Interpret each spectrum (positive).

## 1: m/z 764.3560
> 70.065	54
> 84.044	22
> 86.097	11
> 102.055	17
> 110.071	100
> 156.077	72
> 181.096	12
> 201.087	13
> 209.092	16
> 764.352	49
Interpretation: Best ion formula, uncertain: C31H51N9NaO12+. Another ion of the same compound would help confirm this. Confidence 0.51. RT = 208 s.
Annotated peaks: m/z 70.065 C4H8N+; m/z 84.044 C4H6NO+; m/z 86.097 C5H12N+; m/z 102.055 C4H8NO2+; m/z 110.071 C5H8N3+; m/z 156.077 C6H10N3O2+; m/z 181.096 C9H13N2O2+; m/z 201.087 C8H13N2O4+; m/z 209.092 C10H13N2O3+; m/z 764.352 C31H51N9NaO12+ (precursor)

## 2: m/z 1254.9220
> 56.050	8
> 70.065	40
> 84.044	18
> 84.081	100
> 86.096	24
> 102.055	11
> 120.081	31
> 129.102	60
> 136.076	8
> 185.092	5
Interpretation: Small ions: 136.076 C8H10NO+, 129.102 C6H13N2O+, 120.081 C8H10N+, 102.055 C4H8NO2+, 86.096 C5H12N+, 84.081 C5H10N+, 84.044 C4H6NO+, 70.065 C4H8N+, 56.050 C3H6N+. Possible markers: 120.081 (phenylalanine immonium), 86.096 (leucine or isoleucine immonium), 84.081 (lysine or pipecolate immonium). No confident formula. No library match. RT = 305 s

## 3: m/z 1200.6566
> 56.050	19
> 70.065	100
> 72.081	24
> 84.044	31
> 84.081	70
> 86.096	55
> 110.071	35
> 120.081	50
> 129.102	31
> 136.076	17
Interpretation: Small ions: 136.076 C8H10NO+, 129.102 C6H13N2O+, 120.081 C8H10N+, 110.071 C5H8N3+, 86.096 C5H12N+, 84.081 C5H10N+, 84.044 C4H6NO+, 72.081 C4H10N+, 70.065 C4H8N+, 56.050 C3H6N+. Possible markers: 136.076 (tyrosine immonium), 120.081 (phenylalanine immonium), 110.071 (histidine immonium). No confident formula. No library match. RT = 297 s

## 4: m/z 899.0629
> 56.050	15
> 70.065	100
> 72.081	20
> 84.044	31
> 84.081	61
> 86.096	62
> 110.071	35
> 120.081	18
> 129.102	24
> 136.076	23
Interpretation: Small ions: 136.076 C8H10NO+, 129.102 C6H13N2O+, 120.081 C8H10N+, 110.071 C5H8N3+, 86.096 C5H12N+, 84.081 C5H10N+, 84.044 C4H6NO+, 72.081 C4H10N+, 70.065 C4H8N+, 56.050 C3H6N+. Possible markers: 136.076 (tyrosine immonium), 120.081 (phenylalanine immonium), 110.071 (histidine immonium). No confident formula. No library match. RT = 303 s

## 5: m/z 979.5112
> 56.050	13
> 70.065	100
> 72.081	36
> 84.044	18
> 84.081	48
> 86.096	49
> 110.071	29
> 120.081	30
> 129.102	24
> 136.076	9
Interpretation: Small ions: 136.076 C8H10NO+, 129.102 C6H13N2O+, 120.081 C8H10N+, 110.071 C5H8N3+, 86.096 C5H12N+, 84.081 C5H10N+, 84.044 C4H6NO+, 72.081 C4H10N+, 70.065 C4H8N+, 56.050 C3H6N+. Possible markers: 120.081 (phenylalanine immonium), 110.071 (histidine immonium), 86.096 (leucine or isoleucine immonium). No confident formula. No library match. RT = 311 s

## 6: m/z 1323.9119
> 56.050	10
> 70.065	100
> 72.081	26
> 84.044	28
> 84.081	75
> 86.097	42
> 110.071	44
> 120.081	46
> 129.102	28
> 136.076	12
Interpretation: Small ions: 136.076 C8H10NO+, 129.102 C6H13N2O+, 120.081 C8H10N+, 110.071 C5H8N3+, 86.097 C5H12N+, 84.081 C5H10N+, 84.044 C4H6NO+, 72.081 C4H10N+, 70.065 C4H8N+, 56.050 C3H6N+. Possible markers: 120.081 (phenylalanine immonium), 110.071 (histidine immonium), 86.097 (leucine or isoleucine immonium). No confident formula. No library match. RT = 289 s

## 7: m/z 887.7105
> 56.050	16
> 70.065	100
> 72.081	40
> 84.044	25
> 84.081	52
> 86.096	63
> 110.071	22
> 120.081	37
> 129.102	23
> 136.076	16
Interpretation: Small ions: 136.076 C8H10NO+, 129.102 C6H13N2O+, 120.081 C8H10N+, 110.071 C5H8N3+, 86.096 C5H12N+, 84.081 C5H10N+, 84.044 C4H6NO+, 72.081 C4H10N+, 70.065 C4H8N+, 56.050 C3H6N+. Possible markers: 136.076 (tyrosine immonium), 120.081 (phenylalanine immonium), 110.071 (histidine immonium). No confident formula. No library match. RT = 313 s

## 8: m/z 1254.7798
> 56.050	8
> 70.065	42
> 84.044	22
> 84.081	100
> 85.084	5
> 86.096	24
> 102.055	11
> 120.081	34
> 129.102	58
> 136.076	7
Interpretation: C62H104N13O14+; most likely C31H50N6O7 as [2M+NH4]+. No structure assigned. Likely class: Polypeptides. Another ion of the same compound would help confirm this. Confidence 0.82. RT = 305 s.
Annotated peaks: m/z 56.050 C3H6N+; m/z 70.065 C4H8N+; m/z 84.044 C4H6NO+; m/z 84.081 C5H10N+; m/z 86.096 C5H12N+; m/z 102.055 C4H8NO2+; m/z 120.081 C8H10N+; m/z 129.102 C6H13N2O+; m/z 136.076 C8H10NO+

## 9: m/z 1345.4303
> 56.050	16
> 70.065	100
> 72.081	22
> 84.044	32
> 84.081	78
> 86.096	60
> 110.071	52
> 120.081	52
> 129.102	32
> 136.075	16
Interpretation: Small ions: 136.075 C8H10NO+, 129.102 C6H13N2O+, 120.081 C8H10N+, 110.071 C5H8N3+, 86.096 C5H12N+, 84.081 C5H10N+, 84.044 C4H6NO+, 72.081 C4H10N+, 70.065 C4H8N+, 56.050 C3H6N+. Possible markers: 136.075 (tyrosine immonium), 120.081 (phenylalanine immonium), 110.071 (histidine immonium). No confident formula. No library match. RT = 291 s

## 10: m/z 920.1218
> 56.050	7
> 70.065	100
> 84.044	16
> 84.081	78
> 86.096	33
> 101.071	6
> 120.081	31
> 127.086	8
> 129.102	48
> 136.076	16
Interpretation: Small ions: 136.076 C8H10NO+, 129.102 C6H13N2O+, 127.086 C6H11N2O+, 120.081 C8H10N+, 101.071 C4H9N2O+, 86.096 C5H12N+, 84.081 C5H10N+, 84.044 C4H6NO+, 70.065 C4H8N+, 56.050 C3H6N+. Possible markers: 136.076 (tyrosine immonium), 120.081 (phenylalanine immonium), 86.096 (leucine or isoleucine immonium). No confident formula. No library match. RT = 267 s

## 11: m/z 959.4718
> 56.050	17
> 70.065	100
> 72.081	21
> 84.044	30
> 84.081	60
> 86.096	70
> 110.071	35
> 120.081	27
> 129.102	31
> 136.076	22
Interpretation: Small ions: 136.076 C8H10NO+, 129.102 C6H13N2O+, 120.081 C8H10N+, 110.071 C5H8N3+, 86.096 C5H12N+, 84.081 C5H10N+, 84.044 C4H6NO+, 72.081 C4H10N+, 70.065 C4H8N+, 56.050 C3H6N+. Possible markers: 136.076 (tyrosine immonium), 120.081 (phenylalanine immonium), 110.071 (histidine immonium). No confident formula. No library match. RT = 303 s

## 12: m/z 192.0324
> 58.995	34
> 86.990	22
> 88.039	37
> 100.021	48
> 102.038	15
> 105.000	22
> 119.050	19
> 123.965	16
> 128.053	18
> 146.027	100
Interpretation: Tentatively 2-methyl-1,3-thiazolidine-2,4-dicarboxylic acid, CC1(C(=O)O)NC(C(=O)O)CS1 (C6H9NO4S, [M+H]+). Likely class: Carboxylic acids and derivatives. Confidence 0.57. RT = 70 s.
Annotated peaks: m/z 58.995 C2H3S+; m/z 86.990 C3H3OS+; m/z 88.039 C3H6NO2+; m/z 100.021 C4H6NS+ loss of C2H4O4; m/z 102.038 C4H8NS+ loss of C2H2O4; m/z 105.000 C3H5O2S+ loss of C3H5NO2; m/z 146.027 C5H8NO2S+ loss of CH2O2
Possible structures for C6H9NO4S [M+H]+ (probability): 2-methyl-1,3-thiazolidine-2,4-dicarboxylic acid, CC1(C(=O)O)NC(C(=O)O)CS1 0.57; 2-(carboxymethyl)-1,3-thiazolidine-4-carboxylic acid, O=C(O)CC1NC(C(=O)O)CS1 0.06; thiomorpholine-3,5-dicarboxylic acid, O=C(O)C1CSCC(C(=O)O)N1 0.06; thiomorpholine-2,5-dicarboxylic acid, O=C(O)C1CSC(C(=O)O)CN1 0.05; 2-methyl-1,3-thiazolidine-2,5-dicarboxylic acid, CC1(C(=O)O)NCC(C(=O)O)S1 0.04; other 0.22

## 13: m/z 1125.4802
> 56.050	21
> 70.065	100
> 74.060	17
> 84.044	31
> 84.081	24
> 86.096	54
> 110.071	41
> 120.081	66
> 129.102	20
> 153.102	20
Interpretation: Small ions: 153.102 C8H13N2O+, 129.102 C6H13N2O+, 120.081 C8H10N+, 110.071 C5H8N3+, 86.096 C5H12N+, 84.081 C5H10N+, 84.044 C4H6NO+, 74.060 C3H8NO+, 70.065 C4H8N+, 56.050 C3H6N+. Possible markers: 120.081 (phenylalanine immonium), 110.071 (histidine immonium), 86.096 (leucine or isoleucine immonium). No confident formula. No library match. RT = 300 s

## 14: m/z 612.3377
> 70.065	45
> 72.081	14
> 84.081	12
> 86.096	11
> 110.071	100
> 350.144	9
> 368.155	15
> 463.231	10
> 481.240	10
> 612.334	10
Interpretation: Small ions: 110.071 C5H8N3+, 86.096 C5H12N+, 84.081 C5H10N+, 72.081 C4H10N+, 70.065 C4H8N+. Possible markers: 110.071 (histidine immonium), 70.065 (proline immonium). No confident formula. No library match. RT = 247 s

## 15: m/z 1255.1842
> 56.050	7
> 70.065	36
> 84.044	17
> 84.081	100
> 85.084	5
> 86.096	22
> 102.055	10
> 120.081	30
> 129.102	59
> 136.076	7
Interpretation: Small ions: 136.076 C8H10NO+, 129.102 C6H13N2O+, 120.081 C8H10N+, 102.055 C4H8NO2+, 86.096 C5H12N+, 84.081 C5H10N+, 84.044 C4H6NO+, 70.065 C4H8N+, 56.050 C3H6N+. Possible markers: 120.081 (phenylalanine immonium), 86.096 (leucine or isoleucine immonium), 84.081 (lysine or pipecolate immonium). No confident formula. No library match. RT = 304 s

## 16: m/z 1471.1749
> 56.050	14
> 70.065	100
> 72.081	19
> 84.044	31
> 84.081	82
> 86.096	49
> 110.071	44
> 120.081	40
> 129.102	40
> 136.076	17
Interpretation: Small ions: 136.076 C8H10NO+, 129.102 C6H13N2O+, 120.081 C8H10N+, 110.071 C5H8N3+, 86.096 C5H12N+, 84.081 C5H10N+, 84.044 C4H6NO+, 72.081 C4H10N+, 70.065 C4H8N+, 56.050 C3H6N+. Possible markers: 136.076 (tyrosine immonium), 120.081 (phenylalanine immonium), 110.071 (histidine immonium). No confident formula. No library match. RT = 295 s

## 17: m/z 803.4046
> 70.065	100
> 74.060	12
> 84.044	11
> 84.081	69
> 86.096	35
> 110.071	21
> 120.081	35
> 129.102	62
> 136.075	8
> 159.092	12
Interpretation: Small ions: 159.092 C10H11N2+, 136.075 C8H10NO+, 129.102 C6H13N2O+, 120.081 C8H10N+, 110.071 C5H8N3+, 86.096 C5H12N+, 84.081 C5H10N+, 84.044 C4H6NO+, 74.060 C3H8NO+, 70.065 C4H8N+. Possible markers: 120.081 (phenylalanine immonium), 110.071 (histidine immonium), 86.096 (leucine or isoleucine immonium). No confident formula. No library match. RT = 252 s

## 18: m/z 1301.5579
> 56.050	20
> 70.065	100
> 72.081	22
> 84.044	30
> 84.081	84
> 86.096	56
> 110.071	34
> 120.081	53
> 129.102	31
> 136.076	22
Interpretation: Small ions: 136.076 C8H10NO+, 129.102 C6H13N2O+, 120.081 C8H10N+, 110.071 C5H8N3+, 86.096 C5H12N+, 84.081 C5H10N+, 84.044 C4H6NO+, 72.081 C4H10N+, 70.065 C4H8N+, 56.050 C3H6N+. Possible markers: 136.076 (tyrosine immonium), 120.081 (phenylalanine immonium), 110.071 (histidine immonium). No confident formula. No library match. RT = 297 s

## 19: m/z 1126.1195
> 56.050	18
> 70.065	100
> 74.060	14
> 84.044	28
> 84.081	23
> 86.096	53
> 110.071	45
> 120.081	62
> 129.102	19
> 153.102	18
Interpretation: Small ions: 153.102 C8H13N2O+, 129.102 C6H13N2O+, 120.081 C8H10N+, 110.071 C5H8N3+, 86.096 C5H12N+, 84.081 C5H10N+, 84.044 C4H6NO+, 74.060 C3H8NO+, 70.065 C4H8N+, 56.050 C3H6N+. Possible markers: 120.081 (phenylalanine immonium), 110.071 (histidine immonium), 86.096 (leucine or isoleucine immonium). No confident formula. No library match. RT = 299 s

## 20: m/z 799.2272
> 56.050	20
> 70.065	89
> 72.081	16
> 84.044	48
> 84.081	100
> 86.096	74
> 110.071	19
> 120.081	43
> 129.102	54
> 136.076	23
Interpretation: Small ions: 136.076 C8H10NO+, 129.102 C6H13N2O+, 120.081 C8H10N+, 110.071 C5H8N3+, 86.096 C5H12N+, 84.081 C5H10N+, 84.044 C4H6NO+, 72.081 C4H10N+, 70.065 C4H8N+, 56.050 C3H6N+. Possible markers: 136.076 (tyrosine immonium), 120.081 (phenylalanine immonium), 110.071 (histidine immonium). No confident formula. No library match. RT = 302 s

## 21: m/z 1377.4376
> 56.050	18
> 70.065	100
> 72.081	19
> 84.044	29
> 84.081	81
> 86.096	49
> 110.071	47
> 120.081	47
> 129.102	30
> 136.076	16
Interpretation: Small ions: 136.076 C8H10NO+, 129.102 C6H13N2O+, 120.081 C8H10N+, 110.071 C5H8N3+, 86.096 C5H12N+, 84.081 C5H10N+, 84.044 C4H6NO+, 72.081 C4H10N+, 70.065 C4H8N+, 56.050 C3H6N+. Possible markers: 136.076 (tyrosine immonium), 120.081 (phenylalanine immonium), 110.071 (histidine immonium). No confident formula. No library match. RT = 290 s

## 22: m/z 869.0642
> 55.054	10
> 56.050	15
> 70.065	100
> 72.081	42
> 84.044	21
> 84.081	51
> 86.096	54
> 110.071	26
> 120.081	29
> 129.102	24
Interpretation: Small ions: 129.102 C6H13N2O+, 120.081 C8H10N+, 110.071 C5H8N3+, 86.096 C5H12N+, 84.081 C5H10N+, 84.044 C4H6NO+, 72.081 C4H10N+, 70.065 C4H8N+, 56.050 C3H6N+, 55.054 C4H7+. Possible markers: 120.081 (phenylalanine immonium), 110.071 (histidine immonium), 86.096 (leucine or isoleucine immonium). No confident formula. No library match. RT = 312 s

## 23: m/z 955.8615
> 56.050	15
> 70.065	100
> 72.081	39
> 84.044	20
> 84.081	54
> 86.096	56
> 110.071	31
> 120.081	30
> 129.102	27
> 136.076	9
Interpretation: Small ions: 136.076 C8H10NO+, 129.102 C6H13N2O+, 120.081 C8H10N+, 110.071 C5H8N3+, 86.096 C5H12N+, 84.081 C5H10N+, 84.044 C4H6NO+, 72.081 C4H10N+, 70.065 C4H8N+, 56.050 C3H6N+. Possible markers: 120.081 (phenylalanine immonium), 110.071 (histidine immonium), 86.096 (leucine or isoleucine immonium). No confident formula. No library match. RT = 307 s

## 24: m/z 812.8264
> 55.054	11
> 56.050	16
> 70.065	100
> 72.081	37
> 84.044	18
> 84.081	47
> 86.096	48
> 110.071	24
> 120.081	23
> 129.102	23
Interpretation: Small ions: 129.102 C6H13N2O+, 120.081 C8H10N+, 110.071 C5H8N3+, 86.096 C5H12N+, 84.081 C5H10N+, 84.044 C4H6NO+, 72.081 C4H10N+, 70.065 C4H8N+, 56.050 C3H6N+, 55.054 C4H7+. Possible markers: 120.081 (phenylalanine immonium), 110.071 (histidine immonium), 84.081 (lysine or pipecolate immonium). No confident formula. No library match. RT = 309 s

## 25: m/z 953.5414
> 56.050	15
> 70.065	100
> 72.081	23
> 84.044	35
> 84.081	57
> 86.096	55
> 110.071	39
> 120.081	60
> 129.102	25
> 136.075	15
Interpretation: Small ions: 136.075 C8H10NO+, 129.102 C6H13N2O+, 120.081 C8H10N+, 110.071 C5H8N3+, 86.096 C5H12N+, 84.081 C5H10N+, 84.044 C4H6NO+, 72.081 C4H10N+, 70.065 C4H8N+, 56.050 C3H6N+. Possible markers: 136.075 (tyrosine immonium), 120.081 (phenylalanine immonium), 110.071 (histidine immonium). No confident formula. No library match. RT = 310 s

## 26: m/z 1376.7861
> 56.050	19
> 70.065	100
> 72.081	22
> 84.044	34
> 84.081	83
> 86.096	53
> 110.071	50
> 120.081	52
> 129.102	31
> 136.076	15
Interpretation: Small ions: 136.076 C8H10NO+, 129.102 C6H13N2O+, 120.081 C8H10N+, 110.071 C5H8N3+, 86.096 C5H12N+, 84.081 C5H10N+, 84.044 C4H6NO+, 72.081 C4H10N+, 70.065 C4H8N+, 56.050 C3H6N+. Possible markers: 136.076 (tyrosine immonium), 120.081 (phenylalanine immonium), 110.071 (histidine immonium). No confident formula. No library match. RT = 292 s

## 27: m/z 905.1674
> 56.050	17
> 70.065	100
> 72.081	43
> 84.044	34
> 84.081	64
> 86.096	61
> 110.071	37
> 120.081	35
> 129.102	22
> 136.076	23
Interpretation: Small ions: 136.076 C8H10NO+, 129.102 C6H13N2O+, 120.081 C8H10N+, 110.071 C5H8N3+, 86.096 C5H12N+, 84.081 C5H10N+, 84.044 C4H6NO+, 72.081 C4H10N+, 70.065 C4H8N+, 56.050 C3H6N+. Possible markers: 136.076 (tyrosine immonium), 120.081 (phenylalanine immonium), 110.071 (histidine immonium). No confident formula. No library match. RT = 309 s

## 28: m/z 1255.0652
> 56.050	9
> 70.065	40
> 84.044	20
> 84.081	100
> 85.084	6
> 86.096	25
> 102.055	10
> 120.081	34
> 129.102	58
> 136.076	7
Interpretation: Small ions: 136.076 C8H10NO+, 129.102 C6H13N2O+, 120.081 C8H10N+, 102.055 C4H8NO2+, 86.096 C5H12N+, 84.081 C5H10N+, 84.044 C4H6NO+, 70.065 C4H8N+, 56.050 C3H6N+. Possible markers: 120.081 (phenylalanine immonium), 86.096 (leucine or isoleucine immonium), 84.081 (lysine or pipecolate immonium). No confident formula. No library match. RT = 305 s

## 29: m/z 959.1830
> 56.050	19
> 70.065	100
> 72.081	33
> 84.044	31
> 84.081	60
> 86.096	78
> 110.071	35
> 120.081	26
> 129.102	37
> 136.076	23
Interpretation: Small ions: 136.076 C8H10NO+, 129.102 C6H13N2O+, 120.081 C8H10N+, 110.071 C5H8N3+, 86.096 C5H12N+, 84.081 C5H10N+, 84.044 C4H6NO+, 72.081 C4H10N+, 70.065 C4H8N+, 56.050 C3H6N+. Possible markers: 136.076 (tyrosine immonium), 120.081 (phenylalanine immonium), 110.071 (histidine immonium). No confident formula. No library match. RT = 305 s

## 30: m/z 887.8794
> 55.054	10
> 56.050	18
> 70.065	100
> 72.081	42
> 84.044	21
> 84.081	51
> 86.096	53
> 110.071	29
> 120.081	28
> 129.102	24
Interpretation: Small ions: 129.102 C6H13N2O+, 120.081 C8H10N+, 110.071 C5H8N3+, 86.096 C5H12N+, 84.081 C5H10N+, 84.044 C4H6NO+, 72.081 C4H10N+, 70.065 C4H8N+, 56.050 C3H6N+, 55.054 C4H7+. Possible markers: 120.081 (phenylalanine immonium), 110.071 (histidine immonium), 86.096 (leucine or isoleucine immonium). No confident formula. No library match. RT = 311 s

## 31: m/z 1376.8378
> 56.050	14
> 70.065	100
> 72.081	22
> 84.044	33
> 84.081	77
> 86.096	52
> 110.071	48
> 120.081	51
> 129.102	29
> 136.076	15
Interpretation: Small ions: 136.076 C8H10NO+, 129.102 C6H13N2O+, 120.081 C8H10N+, 110.071 C5H8N3+, 86.096 C5H12N+, 84.081 C5H10N+, 84.044 C4H6NO+, 72.081 C4H10N+, 70.065 C4H8N+, 56.050 C3H6N+. Possible markers: 120.081 (phenylalanine immonium), 110.071 (histidine immonium), 86.096 (leucine or isoleucine immonium). No confident formula. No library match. RT = 291 s

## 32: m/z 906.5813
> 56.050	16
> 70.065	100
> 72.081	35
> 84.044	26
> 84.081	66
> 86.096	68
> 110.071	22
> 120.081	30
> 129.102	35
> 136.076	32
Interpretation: Small ions: 136.076 C8H10NO+, 129.102 C6H13N2O+, 120.081 C8H10N+, 110.071 C5H8N3+, 86.096 C5H12N+, 84.081 C5H10N+, 84.044 C4H6NO+, 72.081 C4H10N+, 70.065 C4H8N+, 56.050 C3H6N+. Possible markers: 136.076 (tyrosine immonium), 120.081 (phenylalanine immonium), 110.071 (histidine immonium). No confident formula. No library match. RT = 305 s

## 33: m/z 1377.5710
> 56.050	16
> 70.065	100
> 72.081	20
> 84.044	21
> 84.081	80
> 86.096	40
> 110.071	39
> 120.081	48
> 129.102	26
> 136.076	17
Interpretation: Small ions: 136.076 C8H10NO+, 129.102 C6H13N2O+, 120.081 C8H10N+, 110.071 C5H8N3+, 86.096 C5H12N+, 84.081 C5H10N+, 84.044 C4H6NO+, 72.081 C4H10N+, 70.065 C4H8N+, 56.050 C3H6N+. Possible markers: 136.076 (tyrosine immonium), 120.081 (phenylalanine immonium), 110.071 (histidine immonium). No confident formula. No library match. RT = 289 s

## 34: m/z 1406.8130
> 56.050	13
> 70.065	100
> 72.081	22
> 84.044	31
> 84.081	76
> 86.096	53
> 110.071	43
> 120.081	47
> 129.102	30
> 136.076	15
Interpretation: Small ions: 136.076 C8H10NO+, 129.102 C6H13N2O+, 120.081 C8H10N+, 110.071 C5H8N3+, 86.096 C5H12N+, 84.081 C5H10N+, 84.044 C4H6NO+, 72.081 C4H10N+, 70.065 C4H8N+, 56.050 C3H6N+. Possible markers: 120.081 (phenylalanine immonium), 110.071 (histidine immonium), 86.096 (leucine or isoleucine immonium). No confident formula. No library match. RT = 293 s

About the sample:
Organism: Mus musculus
Mass spectrometer: Q Exactive
Preparation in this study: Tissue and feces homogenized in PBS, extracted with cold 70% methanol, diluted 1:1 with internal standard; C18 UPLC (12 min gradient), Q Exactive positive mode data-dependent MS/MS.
Extract: 70% methanol
Material: kidney
Genotype: Baat knockout
Project: BAAT knockout mouse metabolome
